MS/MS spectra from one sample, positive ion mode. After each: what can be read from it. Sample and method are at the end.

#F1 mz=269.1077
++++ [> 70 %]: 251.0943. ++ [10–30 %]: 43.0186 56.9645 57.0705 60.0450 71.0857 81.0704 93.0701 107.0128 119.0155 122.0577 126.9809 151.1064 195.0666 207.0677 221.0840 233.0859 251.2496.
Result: Losses from the precursor: 2 H2O to 233.0859. Low-mass fragments fit 151.1064 C5H15N2O3+, 81.0704 C6H9+, 60.0450 C2H6NO+, 57.0705 C4H9+, 43.0186 C2H3O+.

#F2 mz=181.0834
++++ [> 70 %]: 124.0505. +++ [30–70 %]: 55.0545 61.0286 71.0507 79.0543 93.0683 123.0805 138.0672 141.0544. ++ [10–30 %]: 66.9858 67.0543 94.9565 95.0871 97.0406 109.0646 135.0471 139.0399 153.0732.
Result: Ion formula probably C8H14NaO3+. This spectrum alone may not be enough to confirm it.

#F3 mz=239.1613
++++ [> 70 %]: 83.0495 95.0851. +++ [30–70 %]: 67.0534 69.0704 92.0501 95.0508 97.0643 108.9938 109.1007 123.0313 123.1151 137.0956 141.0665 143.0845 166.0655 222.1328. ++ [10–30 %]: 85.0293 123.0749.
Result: Low-mass fragments fit 69.0704 C5H9+.

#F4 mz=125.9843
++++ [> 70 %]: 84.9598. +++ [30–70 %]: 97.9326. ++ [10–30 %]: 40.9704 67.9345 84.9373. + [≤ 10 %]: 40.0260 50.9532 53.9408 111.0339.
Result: Likely inorganic or metal-containing ion. (p = 0.80).

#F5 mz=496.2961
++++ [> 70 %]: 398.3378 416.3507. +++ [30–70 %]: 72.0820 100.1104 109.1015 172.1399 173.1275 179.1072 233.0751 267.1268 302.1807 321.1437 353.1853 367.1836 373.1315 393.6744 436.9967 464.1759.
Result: Low-mass fragments fit 109.1015 C8H13+.

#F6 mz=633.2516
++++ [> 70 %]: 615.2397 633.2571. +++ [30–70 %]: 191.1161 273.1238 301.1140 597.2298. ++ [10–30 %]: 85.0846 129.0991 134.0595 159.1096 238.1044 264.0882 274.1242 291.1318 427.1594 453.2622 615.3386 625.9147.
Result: Losses from the precursor: H2O to 615.2397, 2 H2O to 597.2298.

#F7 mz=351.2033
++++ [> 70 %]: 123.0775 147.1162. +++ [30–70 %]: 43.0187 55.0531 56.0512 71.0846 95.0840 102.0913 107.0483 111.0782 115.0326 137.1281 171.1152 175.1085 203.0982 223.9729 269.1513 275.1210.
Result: Low-mass fragments fit 147.1162 C11H15+, 71.0846 C5H11+, 55.0531 C4H7+, 43.0187 C2H3O+.

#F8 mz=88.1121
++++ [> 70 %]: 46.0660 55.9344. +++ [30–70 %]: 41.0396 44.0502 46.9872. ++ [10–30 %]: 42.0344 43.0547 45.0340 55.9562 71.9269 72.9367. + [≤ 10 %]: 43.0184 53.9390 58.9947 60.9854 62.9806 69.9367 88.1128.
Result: C5H14N+; most likely C5H13N as [M+H]+. No structure assigned.

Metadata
Sample origin: Homo sapiens
Instrument: 6545 Q-TOF LC/MS
Study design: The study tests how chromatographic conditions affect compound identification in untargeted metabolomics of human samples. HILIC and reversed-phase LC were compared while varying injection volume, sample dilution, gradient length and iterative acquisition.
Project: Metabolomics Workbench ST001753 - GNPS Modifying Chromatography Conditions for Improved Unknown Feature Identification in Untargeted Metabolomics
Keywords: GNPS
